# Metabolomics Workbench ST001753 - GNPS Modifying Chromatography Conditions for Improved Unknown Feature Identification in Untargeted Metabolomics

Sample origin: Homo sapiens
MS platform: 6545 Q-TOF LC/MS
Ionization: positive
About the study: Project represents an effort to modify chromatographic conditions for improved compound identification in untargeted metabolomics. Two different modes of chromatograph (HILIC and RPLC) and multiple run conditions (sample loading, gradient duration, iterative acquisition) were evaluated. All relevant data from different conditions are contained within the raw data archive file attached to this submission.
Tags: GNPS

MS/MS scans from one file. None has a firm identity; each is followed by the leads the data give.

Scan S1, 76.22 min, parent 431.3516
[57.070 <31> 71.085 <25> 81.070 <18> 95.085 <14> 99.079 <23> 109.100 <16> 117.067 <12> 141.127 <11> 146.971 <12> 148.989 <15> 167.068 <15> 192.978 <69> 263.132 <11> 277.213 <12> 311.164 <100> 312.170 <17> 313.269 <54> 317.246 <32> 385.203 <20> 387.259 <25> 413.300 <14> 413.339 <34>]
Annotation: Fragments with one fitting formula: 81.070 C6H9+, 71.085 C5H11+, 57.070 C4H9+.

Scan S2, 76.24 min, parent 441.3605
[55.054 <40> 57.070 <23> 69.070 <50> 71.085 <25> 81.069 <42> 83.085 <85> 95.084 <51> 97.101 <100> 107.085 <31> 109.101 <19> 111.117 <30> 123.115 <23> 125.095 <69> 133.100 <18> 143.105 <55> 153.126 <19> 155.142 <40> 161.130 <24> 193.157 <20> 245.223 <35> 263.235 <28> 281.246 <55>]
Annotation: Tentative composition C26H49O5+.

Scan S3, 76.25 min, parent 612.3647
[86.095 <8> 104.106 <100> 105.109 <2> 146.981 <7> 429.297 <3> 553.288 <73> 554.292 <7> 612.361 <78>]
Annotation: Precursor loses C3H9N to 553.288. Likely the lipid PC 22:2 (C30H56NO8P, [M+Na]+).

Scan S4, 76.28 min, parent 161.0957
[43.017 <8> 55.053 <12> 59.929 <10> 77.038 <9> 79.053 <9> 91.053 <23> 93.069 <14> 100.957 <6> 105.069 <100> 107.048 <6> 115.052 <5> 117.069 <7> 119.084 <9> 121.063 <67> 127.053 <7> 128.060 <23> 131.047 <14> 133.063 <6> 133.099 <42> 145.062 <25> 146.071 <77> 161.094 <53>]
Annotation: Fragments with one fitting formula: 77.038 C6H5+, 55.053 C4H7+, 43.017 C2H3O+.

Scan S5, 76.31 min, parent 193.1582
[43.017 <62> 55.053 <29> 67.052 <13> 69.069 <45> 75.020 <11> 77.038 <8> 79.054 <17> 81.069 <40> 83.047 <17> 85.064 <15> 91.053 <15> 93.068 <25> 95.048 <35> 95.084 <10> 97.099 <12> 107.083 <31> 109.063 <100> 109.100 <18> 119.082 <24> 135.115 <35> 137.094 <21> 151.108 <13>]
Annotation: Ion formula C13H21O+; adduct and structure open. A better scan would help confirm this. Some main peaks are unassigned, so the spectrum may be mixed.

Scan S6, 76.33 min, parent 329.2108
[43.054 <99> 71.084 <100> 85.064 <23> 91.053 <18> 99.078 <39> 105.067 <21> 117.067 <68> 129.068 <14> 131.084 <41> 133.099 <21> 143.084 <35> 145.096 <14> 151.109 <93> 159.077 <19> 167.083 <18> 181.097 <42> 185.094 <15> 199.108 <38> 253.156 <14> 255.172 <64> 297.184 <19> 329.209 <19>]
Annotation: Precursor loses CH4O to 297.184. Fragments with one fitting formula: 71.084 C5H11+, 43.054 C3H7+.

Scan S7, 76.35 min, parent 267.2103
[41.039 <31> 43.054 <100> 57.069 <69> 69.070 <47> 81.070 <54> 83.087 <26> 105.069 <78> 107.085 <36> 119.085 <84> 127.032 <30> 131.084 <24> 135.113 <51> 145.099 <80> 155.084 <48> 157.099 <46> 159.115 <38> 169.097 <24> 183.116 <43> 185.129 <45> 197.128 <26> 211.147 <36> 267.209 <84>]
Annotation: Precursor loses C4H8 to 211.147. Peaks explained: 119.085 C9H11+, 105.069 C8H9+, 57.069 C4H9+, 43.054 C3H7+. Tentative composition C20H27+.

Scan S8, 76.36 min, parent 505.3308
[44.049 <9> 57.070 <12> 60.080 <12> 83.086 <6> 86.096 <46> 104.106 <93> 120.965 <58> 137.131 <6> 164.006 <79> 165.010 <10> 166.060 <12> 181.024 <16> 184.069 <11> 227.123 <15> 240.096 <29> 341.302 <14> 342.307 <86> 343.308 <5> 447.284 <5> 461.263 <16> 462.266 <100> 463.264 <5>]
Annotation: Fragments with one fitting formula: 104.106 C5H14NO+, 86.096 C5H12N+, 60.080 C3H10N+.
